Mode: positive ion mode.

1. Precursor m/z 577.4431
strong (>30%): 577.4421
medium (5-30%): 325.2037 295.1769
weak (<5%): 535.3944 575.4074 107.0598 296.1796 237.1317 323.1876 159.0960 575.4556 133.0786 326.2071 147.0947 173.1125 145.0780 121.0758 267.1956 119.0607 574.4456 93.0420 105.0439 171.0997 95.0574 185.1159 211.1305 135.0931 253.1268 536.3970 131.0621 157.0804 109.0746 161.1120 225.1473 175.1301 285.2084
Precursor loses C3H6 to 535.3944. Fragments with one fitting formula: 119.0607 C7H7N2+. Eluted at 608 s.

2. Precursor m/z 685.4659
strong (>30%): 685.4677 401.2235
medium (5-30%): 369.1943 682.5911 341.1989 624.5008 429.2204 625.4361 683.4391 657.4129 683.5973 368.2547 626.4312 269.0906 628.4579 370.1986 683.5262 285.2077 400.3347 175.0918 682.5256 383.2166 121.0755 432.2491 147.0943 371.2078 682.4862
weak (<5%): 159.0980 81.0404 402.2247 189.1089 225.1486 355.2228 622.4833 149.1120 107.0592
Unknown. Eluted at 555 s.

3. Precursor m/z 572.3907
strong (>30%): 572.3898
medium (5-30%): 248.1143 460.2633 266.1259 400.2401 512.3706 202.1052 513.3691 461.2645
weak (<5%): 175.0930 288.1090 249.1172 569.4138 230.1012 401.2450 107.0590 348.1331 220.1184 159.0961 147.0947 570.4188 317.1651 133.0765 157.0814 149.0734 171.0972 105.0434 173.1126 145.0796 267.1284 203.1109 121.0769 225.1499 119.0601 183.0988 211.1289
Fragments with one fitting formula: 119.0601 C7H7N2+. Eluted at 532 s.

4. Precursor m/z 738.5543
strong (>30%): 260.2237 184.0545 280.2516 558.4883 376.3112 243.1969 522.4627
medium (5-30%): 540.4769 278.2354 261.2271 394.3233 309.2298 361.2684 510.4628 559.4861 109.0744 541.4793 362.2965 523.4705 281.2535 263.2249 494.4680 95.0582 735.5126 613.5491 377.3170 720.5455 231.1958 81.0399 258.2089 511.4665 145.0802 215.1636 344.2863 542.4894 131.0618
Precursor loses C6H12O6 to 558.4883. Eluted at 548 s.

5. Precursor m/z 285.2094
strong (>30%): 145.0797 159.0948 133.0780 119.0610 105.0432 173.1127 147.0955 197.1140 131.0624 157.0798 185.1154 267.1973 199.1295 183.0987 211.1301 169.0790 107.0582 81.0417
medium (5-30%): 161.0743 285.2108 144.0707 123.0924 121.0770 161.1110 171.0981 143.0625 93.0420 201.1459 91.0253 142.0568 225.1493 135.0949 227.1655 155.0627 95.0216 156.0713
Precursor loses H2O to 267.1973. Eluted at 594 s.

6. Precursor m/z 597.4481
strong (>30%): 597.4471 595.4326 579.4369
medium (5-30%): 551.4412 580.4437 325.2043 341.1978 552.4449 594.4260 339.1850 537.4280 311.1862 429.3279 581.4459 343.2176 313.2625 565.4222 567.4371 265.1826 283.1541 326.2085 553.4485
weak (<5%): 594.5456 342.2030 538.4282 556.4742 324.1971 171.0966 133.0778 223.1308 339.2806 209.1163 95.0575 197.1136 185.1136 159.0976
Precursor loses H2O to 579.4369, CH2O2 to 551.4412. Formula candidates: C33H61N2O7+, score 0.85. If right, neutral C33H60N2O7, [M+H]+. Under C33H61N2O7+: fragments: 579.4369 C33H59N2O6+, 567.4371 C32H59N2O6+, 565.4222 C32H57N2O6+, 551.4412 C32H59N2O5+, 537.4280 C31H57N2O5+, 311.1862 C17H27O5+, 283.1541 C15H23O5+. Eluted at 588 s.

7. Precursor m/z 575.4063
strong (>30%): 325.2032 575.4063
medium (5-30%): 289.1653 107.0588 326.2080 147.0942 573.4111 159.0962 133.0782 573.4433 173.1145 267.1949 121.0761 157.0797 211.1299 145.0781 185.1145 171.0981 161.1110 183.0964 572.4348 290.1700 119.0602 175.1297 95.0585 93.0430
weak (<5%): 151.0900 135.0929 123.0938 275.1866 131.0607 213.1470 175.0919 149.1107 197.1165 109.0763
Fragments with one fitting formula: 119.0602 C7H7N2+. Eluted at 552 s.

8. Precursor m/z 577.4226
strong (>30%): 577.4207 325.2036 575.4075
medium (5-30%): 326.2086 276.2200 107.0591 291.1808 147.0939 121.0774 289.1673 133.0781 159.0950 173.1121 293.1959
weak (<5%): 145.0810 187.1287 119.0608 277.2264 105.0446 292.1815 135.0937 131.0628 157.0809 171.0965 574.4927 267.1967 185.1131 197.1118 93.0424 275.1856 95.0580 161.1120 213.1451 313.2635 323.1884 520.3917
Fragments with one fitting formula: 119.0608 C7H7N2+, 105.0446 C6H5N2+. Eluted at 553 s.

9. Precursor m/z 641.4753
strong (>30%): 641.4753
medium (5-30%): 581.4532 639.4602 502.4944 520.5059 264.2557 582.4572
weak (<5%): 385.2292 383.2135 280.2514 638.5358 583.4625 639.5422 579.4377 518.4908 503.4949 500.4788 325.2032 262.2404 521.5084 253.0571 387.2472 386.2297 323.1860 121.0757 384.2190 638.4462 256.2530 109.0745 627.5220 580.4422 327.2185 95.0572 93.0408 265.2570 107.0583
Precursor loses C2H4O2 to 581.4532. Eluted at 600 s.

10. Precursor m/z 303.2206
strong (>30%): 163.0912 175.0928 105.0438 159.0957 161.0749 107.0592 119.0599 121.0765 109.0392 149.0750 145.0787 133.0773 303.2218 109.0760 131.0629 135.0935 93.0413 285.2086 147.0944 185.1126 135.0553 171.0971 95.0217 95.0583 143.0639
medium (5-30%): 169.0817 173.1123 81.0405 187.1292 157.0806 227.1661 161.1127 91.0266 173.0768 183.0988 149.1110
Precursor loses H2O to 285.2086. Eluted at 544 s.

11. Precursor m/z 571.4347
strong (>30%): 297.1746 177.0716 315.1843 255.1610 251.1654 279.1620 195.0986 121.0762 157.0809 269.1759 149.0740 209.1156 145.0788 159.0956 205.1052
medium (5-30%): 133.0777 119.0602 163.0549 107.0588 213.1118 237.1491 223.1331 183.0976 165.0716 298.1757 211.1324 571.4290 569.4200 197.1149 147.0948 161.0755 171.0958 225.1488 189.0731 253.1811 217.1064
Fragments with one fitting formula: 119.0602 C7H7N2+. Eluted at 581 s.

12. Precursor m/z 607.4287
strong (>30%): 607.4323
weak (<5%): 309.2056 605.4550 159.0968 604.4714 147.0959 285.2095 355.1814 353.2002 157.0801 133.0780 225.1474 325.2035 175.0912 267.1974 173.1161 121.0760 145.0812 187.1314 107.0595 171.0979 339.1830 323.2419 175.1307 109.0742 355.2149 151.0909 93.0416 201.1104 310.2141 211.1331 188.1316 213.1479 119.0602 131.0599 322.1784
Fragments with one fitting formula: 119.0602 C7H7N2+. Eluted at 594 s.

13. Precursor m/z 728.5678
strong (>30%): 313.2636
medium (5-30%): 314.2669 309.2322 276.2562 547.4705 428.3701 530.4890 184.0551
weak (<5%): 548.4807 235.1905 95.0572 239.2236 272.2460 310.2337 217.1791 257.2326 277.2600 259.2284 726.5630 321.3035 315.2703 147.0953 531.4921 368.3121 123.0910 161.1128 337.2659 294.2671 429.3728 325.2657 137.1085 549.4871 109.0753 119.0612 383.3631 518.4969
Tentative composition C41H78NO9+. Eluted at 555 s.

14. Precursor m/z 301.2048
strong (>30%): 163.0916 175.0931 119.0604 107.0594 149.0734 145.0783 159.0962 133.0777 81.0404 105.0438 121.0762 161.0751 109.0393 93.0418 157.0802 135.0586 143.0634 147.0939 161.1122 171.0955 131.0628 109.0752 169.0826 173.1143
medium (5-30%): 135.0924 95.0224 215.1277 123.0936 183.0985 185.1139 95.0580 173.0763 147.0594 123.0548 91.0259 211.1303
Unknown. Eluted at 533 s.

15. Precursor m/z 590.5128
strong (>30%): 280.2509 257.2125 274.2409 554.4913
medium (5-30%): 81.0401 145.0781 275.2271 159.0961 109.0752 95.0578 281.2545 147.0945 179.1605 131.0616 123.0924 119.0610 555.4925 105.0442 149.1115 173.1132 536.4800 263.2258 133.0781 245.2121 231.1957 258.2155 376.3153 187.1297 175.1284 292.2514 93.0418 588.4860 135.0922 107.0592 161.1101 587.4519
Precursor loses 2 H2O to 554.4913, 3 H2O to 536.4800. Fragments with one fitting formula: 135.0922 C8H11N2+, 105.0442 C6H5N2+. Eluted at 602 s.

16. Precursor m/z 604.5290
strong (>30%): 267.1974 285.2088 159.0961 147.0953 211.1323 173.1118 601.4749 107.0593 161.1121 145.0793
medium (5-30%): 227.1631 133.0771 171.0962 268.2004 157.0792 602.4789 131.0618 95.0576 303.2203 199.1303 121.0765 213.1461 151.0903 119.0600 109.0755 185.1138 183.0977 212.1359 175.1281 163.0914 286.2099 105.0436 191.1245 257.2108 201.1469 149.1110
Fragments with one fitting formula: 119.0600 C7H7N2+, 109.0755 C6H9N2+. Eluted at 604 s.

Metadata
Species: Sarcophyton glaucum
MS platform: maXis
Study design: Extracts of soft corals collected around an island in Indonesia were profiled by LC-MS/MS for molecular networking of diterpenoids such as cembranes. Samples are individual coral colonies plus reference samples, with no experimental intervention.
Preparation in this study: Dried coral extracted with dichloromethane-methanol (1:1); reverse-phase C18 LC, ESI positive mode on a Bruker maXis QTOF.
Method: C18 reverse phase, ESI positive, maXis
Setting: marine, 5-30 m depth
Material: soft coral, dried
Extract: dichloromethane-methanol (1:1)
Data set: Indonesian Marine Soft Coral in Sabang Island 2020
Tags: Diterpenoid, Cembrane, Sabang Island
